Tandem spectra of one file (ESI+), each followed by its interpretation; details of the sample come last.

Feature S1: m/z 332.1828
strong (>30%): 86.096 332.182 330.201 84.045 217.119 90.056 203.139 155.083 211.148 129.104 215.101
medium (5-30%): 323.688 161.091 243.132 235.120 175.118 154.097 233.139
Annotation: Mass differences fit C5H7NO3 to 203.139, C8H13NO5 to 129.104. Low-mass fragments fit 161.091 C6H13N2O3+, 86.096 C5H12N+, 84.045 C4H6NO+. Often a marker: 86.096 (leucine or isoleucine immonium), 84.045 (glutamate or glutamine fragment); isomers are possible. RT 1.8 min.

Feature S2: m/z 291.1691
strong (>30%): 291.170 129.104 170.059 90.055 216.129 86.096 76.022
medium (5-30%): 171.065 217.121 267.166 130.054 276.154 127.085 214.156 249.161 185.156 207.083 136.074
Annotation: Low-mass fragments fit 90.055 C3H8NO2+, 86.096 C5H12N+. Often a marker: 86.096 (leucine or isoleucine immonium); isomers are possible. RT 1.8 min.

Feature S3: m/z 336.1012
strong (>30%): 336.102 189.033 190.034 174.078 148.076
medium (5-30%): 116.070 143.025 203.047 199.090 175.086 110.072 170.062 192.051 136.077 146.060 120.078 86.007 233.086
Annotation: C15H18N3O4S+; most likely C15H17N3O4S as [M+H]+. No structure assigned. Class: Carboxylic acids and derivatives. RT 2.0 min.
Fragment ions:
- 336.102: C15H18N3O4S+ (precursor)
- 203.047: C7H11N2O3S+
- 199.090: C9H15N2OS+
- 175.086: C10H11N2O+
- 174.078: C10H10N2O+•
- 170.062: C8H12NOS+
- 148.076: C9H10NO+
- 146.060: C9H8NO+
- 116.070: C5H10NO2+
Possible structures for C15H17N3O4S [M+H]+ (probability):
- O=C(O)CNC(=O)C1CSC(Cc2c[nH]c3ccc(O)cc23)N1 (in silico): 0.23
- other: 0.77

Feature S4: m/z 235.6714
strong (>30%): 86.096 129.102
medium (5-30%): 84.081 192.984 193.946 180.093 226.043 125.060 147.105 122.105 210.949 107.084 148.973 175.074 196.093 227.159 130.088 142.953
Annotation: Unknown. RT 2.0 min.

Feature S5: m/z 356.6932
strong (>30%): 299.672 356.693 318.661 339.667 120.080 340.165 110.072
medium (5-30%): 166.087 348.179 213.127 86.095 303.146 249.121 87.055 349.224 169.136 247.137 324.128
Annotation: Mass differences fit NH3 to 339.667. Low-mass fragments fit 87.055 C3H7N2O+. RT 2.0 min.

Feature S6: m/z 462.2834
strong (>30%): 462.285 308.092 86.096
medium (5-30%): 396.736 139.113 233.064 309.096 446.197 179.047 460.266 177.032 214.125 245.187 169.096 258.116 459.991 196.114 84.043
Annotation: Low-mass fragments fit 86.096 C5H12N+. Often a marker: 86.096 (leucine or isoleucine immonium); isomers are possible. RT 2.1 min.

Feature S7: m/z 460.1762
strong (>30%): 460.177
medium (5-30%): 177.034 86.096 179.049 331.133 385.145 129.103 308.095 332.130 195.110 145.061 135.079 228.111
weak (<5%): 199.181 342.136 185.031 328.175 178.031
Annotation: Mass differences fit C2H5NO2 to 385.145, C5H7NO3 to 331.133. Low-mass fragments fit 86.096 C5H12N+. Often a marker: 86.096 (leucine or isoleucine immonium); isomers are possible. RT 2.2 min.

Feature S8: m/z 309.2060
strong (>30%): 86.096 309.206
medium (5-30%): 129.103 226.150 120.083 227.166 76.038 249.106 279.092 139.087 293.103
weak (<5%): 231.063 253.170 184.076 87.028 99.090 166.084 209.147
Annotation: Low-mass fragments fit 129.103 C6H13N2O+, 86.096 C5H12N+, 76.038 C2H6NO2+. RT 2.2 min.

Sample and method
Organism: Mus musculus
Acquired on: maXis
Health: autism spectrum disorder model
Dataset: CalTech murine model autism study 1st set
